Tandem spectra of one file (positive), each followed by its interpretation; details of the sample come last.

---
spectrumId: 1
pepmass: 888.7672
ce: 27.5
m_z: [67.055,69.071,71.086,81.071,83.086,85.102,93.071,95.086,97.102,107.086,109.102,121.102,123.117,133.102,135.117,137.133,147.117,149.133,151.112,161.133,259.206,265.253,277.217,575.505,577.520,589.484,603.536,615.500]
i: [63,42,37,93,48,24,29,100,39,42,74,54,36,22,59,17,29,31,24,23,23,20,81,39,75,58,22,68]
assignment: ["C5H7+","C5H9+","C5H11+","C6H9+","C6H11+","C6H13+","C7H9+","C7H11+","C7H13+","C8H11+","C8H13+",null,null,"C10H13+",null,null,"C11H15+",null,"C10H15O+","C12H17+","C18H27O+",null,"C18H29O2+","C37H67O4+","C37H69O4+",null,"C39H71O4+","C39H67O5+"]
-> Ion formula probably C55H102NO7+. tR 17.0 min.

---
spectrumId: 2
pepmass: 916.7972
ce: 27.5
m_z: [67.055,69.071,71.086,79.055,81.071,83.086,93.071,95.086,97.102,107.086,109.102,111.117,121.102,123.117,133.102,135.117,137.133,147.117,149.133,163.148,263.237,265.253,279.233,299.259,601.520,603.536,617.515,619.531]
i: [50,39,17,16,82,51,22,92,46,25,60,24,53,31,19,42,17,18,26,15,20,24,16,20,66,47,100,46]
assignment: ["C5H7+","C5H9+","C5H11+","C6H7+","C6H9+","C6H11+","C7H9+","C7H11+","C7H13+","C8H11+","C8H13+","C8H15+",null,null,"C10H13+",null,null,"C11H15+",null,"C12H19+",null,"C18H33O+","C18H31O2+","C18H35O3+","C39H69O4+","C39H71O4+",null,null]
-> The ion is C57H106NO7+. Likely class: Glycerolipids. tR 17.0 min.

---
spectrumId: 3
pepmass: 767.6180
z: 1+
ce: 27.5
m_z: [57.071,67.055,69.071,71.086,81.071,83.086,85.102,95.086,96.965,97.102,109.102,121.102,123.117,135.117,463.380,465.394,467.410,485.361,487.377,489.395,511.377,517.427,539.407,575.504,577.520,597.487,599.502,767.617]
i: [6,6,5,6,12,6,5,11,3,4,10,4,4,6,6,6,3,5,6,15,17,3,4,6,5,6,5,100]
assignment: ["C4H9+","C5H7+","C5H9+","C5H11+","C6H9+","C6H11+","C6H13+","C7H11+",null,"C7H13+","C8H13+",null,null,null,null,"C27H54NaO4+",null,null,"C29H52NaO4+","C29H54NaO4+","C31H52NaO4+",null,null,"C35H68NaO4+","C35H70NaO4+","C37H66NaO4+",null,"precursor"]
-> Ion formula probably C47H84NaO6+. tR 17.0 min.

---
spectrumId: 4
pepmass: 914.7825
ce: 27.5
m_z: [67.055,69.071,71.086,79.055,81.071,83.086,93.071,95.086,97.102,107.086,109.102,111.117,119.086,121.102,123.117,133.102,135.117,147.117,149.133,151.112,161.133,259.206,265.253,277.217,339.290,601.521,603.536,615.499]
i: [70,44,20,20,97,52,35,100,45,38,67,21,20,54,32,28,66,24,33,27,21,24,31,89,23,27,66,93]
assignment: ["C5H7+","C5H9+","C5H11+","C6H7+","C6H9+","C6H11+","C7H9+","C7H11+","C7H13+","C8H11+","C8H13+","C8H15+","C9H11+",null,null,"C10H13+",null,"C11H15+",null,"C10H15O+","C12H17+","C18H27O+","C18H33O+","C18H29O2+","C21H39O3+","C39H69O4+","C39H71O4+",null]
-> Ion formula probably C57H104NO7+. tR 17.0 min.

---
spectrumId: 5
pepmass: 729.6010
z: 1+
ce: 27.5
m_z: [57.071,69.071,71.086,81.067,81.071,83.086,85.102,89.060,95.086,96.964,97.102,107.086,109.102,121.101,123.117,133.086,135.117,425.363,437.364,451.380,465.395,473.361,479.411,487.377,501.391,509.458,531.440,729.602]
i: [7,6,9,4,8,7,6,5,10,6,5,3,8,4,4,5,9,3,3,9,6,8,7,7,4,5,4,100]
assignment: ["C4H9+","C5H9+","C5H11+",null,"C6H9+","C6H11+","C6H13+",null,"C7H11+",null,"C7H13+","C8H11+","C8H13+",null,null,null,null,null,null,null,null,"C28H50NaO4+",null,"C29H52NaO4+",null,null,"C32H60NaO4+","precursor"]
-> C44H82NaO6+; most likely C44H82O6 as [M+Na]+. No structure assigned. This scan alone may not settle the call. tR 17.0 min.

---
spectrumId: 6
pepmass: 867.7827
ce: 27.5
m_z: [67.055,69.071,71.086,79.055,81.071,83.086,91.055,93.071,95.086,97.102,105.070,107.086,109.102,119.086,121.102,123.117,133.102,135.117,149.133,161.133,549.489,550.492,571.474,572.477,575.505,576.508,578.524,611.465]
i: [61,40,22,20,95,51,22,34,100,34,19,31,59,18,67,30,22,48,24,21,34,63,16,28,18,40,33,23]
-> Fragments with one fitting formula: 133.102 C10H13+, 119.086 C9H11+, 109.102 C8H13+, 107.086 C8H11+, 105.070 C8H9+, 97.102 C7H13+, 95.086 C7H11+, 93.071 C7H9+, 91.055 C7H7+, 83.086 C6H11+, 81.071 C6H9+, 79.055 C6H7+, 71.086 C5H11+, 69.071 C5H9+, 67.055 C5H7+. Often a marker: 91.055 (benzyl or tropylium); isomers are possible. No confident formula. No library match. The spectrum may be mixed. tR 17.0 min.

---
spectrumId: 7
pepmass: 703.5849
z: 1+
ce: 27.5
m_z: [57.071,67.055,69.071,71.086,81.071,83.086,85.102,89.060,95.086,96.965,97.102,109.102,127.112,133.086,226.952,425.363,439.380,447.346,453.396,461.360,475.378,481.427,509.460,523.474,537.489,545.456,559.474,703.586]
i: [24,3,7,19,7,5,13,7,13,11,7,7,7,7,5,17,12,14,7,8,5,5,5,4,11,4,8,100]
assignment: ["C4H9+","C5H7+","C5H9+","C5H11+","C6H9+","C6H11+","C6H13+",null,"C7H11+",null,"C7H13+","C8H13+","C8H15O+",null,null,"C24H50NaO4+","C27H51O4+","C26H48NaO4+","C28H53O4+",null,"C28H52NaO4+",null,"C32H61O4+",null,"C32H66NaO4+","C33H62NaO4+","C34H64NaO4+","precursor"]
-> Ion formula probably C42H80NaO6+. tR 17.0 min.

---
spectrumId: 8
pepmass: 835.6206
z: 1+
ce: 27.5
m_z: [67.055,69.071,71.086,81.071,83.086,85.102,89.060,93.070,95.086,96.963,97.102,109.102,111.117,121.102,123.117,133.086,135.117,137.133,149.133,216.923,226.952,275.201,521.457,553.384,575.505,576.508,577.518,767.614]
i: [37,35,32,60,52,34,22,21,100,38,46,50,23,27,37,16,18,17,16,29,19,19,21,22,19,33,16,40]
assignment: ["C5H7+","C5H9+","C5H11+","C6H9+","C6H11+","C6H13+",null,"C7H9+","C7H11+",null,"C7H13+","C8H13+","C8H15+",null,null,null,null,null,null,null,null,null,null,null,"C37H67O4+",null,null,null]
-> Ion formula probably C51H88KO6+. tR 17.0 min.

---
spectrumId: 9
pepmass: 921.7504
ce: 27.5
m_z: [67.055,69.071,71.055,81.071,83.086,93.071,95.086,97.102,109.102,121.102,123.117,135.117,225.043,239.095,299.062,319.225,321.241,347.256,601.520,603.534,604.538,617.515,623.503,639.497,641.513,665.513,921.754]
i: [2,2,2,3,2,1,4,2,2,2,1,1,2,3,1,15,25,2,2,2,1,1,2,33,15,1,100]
assignment: ["C5H7+","C5H9+",null,"C6H9+","C6H11+",null,"C7H11+","C7H13+","C8H13+",null,null,null,null,null,null,null,null,null,null,"C37H72NaO4+",null,null,"C39H68NaO4+","C39H68NaO5+","C39H70NaO5+",null,"precursor"]
-> Ion formula probably C57H102NaO7+. tR 17.1 min.

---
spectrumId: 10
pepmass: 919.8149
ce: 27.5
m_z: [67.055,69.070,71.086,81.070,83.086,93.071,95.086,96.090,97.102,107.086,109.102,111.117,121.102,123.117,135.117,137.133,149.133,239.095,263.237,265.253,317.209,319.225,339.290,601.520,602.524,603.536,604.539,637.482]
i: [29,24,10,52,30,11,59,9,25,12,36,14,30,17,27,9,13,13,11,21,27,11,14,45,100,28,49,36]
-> Ion formula probably C57H108NO7+. The selected precursor is its M+1 isotope peak. tR 17.1 min.

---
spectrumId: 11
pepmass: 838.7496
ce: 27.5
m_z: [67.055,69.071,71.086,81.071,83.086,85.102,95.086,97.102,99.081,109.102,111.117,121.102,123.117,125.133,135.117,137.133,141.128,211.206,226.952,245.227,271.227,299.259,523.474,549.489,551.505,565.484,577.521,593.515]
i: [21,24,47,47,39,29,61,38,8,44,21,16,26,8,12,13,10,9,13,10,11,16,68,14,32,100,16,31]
assignment: ["C5H7+","C5H9+","C5H11+","C6H9+","C6H11+","C6H13+","C7H11+","C7H13+","C6H11O+","C8H13+","C8H15+",null,null,"C9H17+",null,null,"C9H17O+","C14H27O+",null,"C18H29+","C16H31O3+","C18H35O3+","C33H63O4+","C35H65O4+","C35H67O4+","C35H65O5+","C37H69O4+","C37H69O5+"]
-> Ion formula probably C51H100NO7+. tR 17.1 min.

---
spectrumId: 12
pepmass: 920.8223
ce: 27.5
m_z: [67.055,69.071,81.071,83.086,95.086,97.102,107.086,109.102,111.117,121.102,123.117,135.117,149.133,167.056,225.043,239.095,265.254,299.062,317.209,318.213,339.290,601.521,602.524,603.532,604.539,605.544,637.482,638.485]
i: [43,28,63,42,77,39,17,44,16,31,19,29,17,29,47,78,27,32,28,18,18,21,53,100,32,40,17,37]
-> Ion formula probably C57H108NO7+. The selected precursor is its M+2 isotope peak. tR 17.1 min.

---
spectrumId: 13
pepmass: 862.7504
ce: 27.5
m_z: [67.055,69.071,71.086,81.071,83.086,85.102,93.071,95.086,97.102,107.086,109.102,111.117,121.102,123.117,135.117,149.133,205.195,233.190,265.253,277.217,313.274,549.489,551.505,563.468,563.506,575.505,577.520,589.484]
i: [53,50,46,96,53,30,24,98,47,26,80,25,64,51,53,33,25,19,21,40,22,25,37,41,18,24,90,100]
assignment: ["C5H7+","C5H9+","C5H11+","C6H9+","C6H11+","C6H13+","C7H9+","C7H11+","C7H13+","C8H11+","C8H13+","C8H15+",null,null,null,null,"C15H25+","C16H25O+","C18H33O+","C18H29O2+",null,null,"C35H67O4+",null,"C36H67O4+","C37H67O4+","C37H69O4+",null]
-> The ion is C53H100NO7+. tR 17.1 min.

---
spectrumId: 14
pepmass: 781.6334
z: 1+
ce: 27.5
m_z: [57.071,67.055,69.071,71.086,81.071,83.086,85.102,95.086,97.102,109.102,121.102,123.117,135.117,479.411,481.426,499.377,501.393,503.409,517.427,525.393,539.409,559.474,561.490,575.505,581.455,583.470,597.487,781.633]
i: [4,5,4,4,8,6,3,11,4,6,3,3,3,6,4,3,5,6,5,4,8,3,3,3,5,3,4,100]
assignment: ["C4H9+","C5H7+","C5H9+","C5H11+","C6H9+","C6H11+","C6H13+","C7H11+","C7H13+","C8H13+",null,null,null,null,"C28H58NaO4+","C30H52NaO4+","C30H54NaO4+","C30H56NaO4+",null,"C32H54NaO4+","C33H56NaO4+",null,"C36H65O4+",null,null,null,"C37H66NaO4+","precursor"]
-> Ion formula probably C48H86NaO6+. tR 17.1 min.

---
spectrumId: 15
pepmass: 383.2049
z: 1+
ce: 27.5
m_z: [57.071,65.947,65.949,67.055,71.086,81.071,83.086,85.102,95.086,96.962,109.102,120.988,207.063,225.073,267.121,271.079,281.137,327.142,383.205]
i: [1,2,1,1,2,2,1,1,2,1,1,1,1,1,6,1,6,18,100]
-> The ion is C18H32NaO7+. tR 17.1 min.

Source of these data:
Organism: Homo sapiens
Mass spectrometer: Thermo Q Exactive Orbitrap
Extract: hexane phase (neutral lipids)
Clinical group: healthy
Material: adipose tissue
Sample metadata: sample source: Abdominal WAT; extraction phase: HEX
Data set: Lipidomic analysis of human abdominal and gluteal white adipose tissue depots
